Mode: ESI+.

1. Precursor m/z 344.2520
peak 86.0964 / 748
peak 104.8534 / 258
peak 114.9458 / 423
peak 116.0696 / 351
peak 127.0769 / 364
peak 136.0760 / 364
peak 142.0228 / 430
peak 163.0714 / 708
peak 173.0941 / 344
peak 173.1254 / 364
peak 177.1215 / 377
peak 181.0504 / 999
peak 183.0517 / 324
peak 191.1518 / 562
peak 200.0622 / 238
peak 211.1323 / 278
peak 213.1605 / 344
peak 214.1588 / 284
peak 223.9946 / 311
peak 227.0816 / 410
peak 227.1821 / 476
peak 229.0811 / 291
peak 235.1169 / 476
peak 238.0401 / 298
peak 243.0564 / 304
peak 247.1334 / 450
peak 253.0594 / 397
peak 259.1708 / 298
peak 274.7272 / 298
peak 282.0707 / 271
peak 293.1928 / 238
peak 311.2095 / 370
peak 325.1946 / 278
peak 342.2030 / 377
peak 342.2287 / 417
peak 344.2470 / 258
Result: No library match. No confident formula. Low-mass fragments fit 116.0696 C5H10NO2+, 86.0964 C5H12N+. Often a marker: 86.0964 (leucine or isoleucine immonium); isomers are possible. RT = 2.9 min

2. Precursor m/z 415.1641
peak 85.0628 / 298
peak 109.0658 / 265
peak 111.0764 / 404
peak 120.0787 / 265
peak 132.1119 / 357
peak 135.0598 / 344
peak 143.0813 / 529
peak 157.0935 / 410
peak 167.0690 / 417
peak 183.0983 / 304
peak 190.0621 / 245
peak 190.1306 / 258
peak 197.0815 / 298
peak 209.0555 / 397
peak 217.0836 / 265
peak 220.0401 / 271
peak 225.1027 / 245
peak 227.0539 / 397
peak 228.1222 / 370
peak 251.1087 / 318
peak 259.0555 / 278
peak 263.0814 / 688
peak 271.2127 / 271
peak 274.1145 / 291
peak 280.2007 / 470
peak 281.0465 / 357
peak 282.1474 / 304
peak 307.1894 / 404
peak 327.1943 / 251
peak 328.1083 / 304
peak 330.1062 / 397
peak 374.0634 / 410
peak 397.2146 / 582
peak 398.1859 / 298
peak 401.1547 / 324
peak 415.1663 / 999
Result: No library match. No confident formula. Low-mass fragments fit 132.1119 C5H14N3O+, 109.0658 C7H9O+. RT = 3.2 min

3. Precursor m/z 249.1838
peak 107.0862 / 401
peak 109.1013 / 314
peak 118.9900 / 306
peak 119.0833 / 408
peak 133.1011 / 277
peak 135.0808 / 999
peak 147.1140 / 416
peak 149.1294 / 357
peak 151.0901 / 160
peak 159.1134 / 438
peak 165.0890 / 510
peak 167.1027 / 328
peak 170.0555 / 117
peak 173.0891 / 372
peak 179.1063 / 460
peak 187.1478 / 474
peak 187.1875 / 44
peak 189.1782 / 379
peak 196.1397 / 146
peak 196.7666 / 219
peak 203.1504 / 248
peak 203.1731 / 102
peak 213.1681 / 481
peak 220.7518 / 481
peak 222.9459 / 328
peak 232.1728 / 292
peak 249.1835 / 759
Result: Ion formula probably C16H25O2+. Much of the strong signal is not assigned to this ion. RT = 5.4 min

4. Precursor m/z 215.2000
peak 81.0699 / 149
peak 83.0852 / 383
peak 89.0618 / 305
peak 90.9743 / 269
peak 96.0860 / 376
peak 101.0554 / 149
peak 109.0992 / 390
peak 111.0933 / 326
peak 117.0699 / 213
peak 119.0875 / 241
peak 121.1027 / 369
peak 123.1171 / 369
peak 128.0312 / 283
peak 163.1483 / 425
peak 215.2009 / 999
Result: Ion formula probably C13H27O2+. A better scan would help confirm this. RT = 6.8 min

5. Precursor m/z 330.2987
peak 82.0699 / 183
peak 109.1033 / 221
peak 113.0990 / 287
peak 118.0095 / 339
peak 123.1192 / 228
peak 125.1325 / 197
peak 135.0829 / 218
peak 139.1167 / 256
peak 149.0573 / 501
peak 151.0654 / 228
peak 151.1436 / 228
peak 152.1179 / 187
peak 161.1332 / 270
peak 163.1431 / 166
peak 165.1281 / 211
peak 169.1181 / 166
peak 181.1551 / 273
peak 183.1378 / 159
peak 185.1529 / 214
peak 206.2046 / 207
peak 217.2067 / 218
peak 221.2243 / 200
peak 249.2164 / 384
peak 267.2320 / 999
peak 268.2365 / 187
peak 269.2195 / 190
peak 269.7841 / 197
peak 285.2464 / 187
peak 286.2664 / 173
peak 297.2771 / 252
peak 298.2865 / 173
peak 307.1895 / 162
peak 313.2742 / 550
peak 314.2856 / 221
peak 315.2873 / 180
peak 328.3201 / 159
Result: Ion formula probably C19H40NO3+. Much of the strong signal is not assigned to this ion. RT = 7.7 min

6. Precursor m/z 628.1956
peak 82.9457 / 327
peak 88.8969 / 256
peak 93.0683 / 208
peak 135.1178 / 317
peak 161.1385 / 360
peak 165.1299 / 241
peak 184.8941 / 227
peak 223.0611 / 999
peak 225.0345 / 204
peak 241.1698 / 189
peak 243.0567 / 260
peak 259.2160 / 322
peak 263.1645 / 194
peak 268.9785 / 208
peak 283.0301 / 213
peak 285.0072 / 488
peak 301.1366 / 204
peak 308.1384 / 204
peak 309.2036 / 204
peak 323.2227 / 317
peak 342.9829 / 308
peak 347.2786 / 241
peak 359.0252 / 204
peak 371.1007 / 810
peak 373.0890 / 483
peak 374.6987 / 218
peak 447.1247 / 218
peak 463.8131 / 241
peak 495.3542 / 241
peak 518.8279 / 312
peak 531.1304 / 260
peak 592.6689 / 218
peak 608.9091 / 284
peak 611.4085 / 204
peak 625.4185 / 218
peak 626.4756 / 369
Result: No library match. No confident formula. Low-mass fragments fit 161.1385 C6H17N4O+, 135.1178 C10H15+. RT = 8.5 min

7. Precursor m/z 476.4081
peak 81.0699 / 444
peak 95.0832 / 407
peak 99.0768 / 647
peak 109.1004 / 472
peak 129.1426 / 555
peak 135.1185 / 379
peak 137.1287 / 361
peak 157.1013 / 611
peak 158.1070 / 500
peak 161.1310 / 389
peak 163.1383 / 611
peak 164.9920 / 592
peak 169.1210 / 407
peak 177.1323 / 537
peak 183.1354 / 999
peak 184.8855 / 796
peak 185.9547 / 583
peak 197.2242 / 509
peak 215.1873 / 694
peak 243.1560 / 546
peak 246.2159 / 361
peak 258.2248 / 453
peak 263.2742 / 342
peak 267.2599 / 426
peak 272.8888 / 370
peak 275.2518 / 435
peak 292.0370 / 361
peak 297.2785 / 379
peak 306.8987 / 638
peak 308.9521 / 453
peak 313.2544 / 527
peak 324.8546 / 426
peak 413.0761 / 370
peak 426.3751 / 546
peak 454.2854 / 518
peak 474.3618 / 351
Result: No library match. No confident formula. Low-mass fragments fit 157.1013 C12H13+, 81.0699 C6H9+. RT = 8.7 min

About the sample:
Organism or sample type: Homo sapiens
Instrument: maXis
Study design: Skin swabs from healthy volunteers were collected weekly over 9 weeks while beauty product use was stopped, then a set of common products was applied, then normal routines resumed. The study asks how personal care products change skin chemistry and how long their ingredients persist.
Treatment: personal products resumed
Material: skin swab, Face
Clinical group: healthy
Method: C18 positive ESI, maXis Q-TOF
Time: week 8
Data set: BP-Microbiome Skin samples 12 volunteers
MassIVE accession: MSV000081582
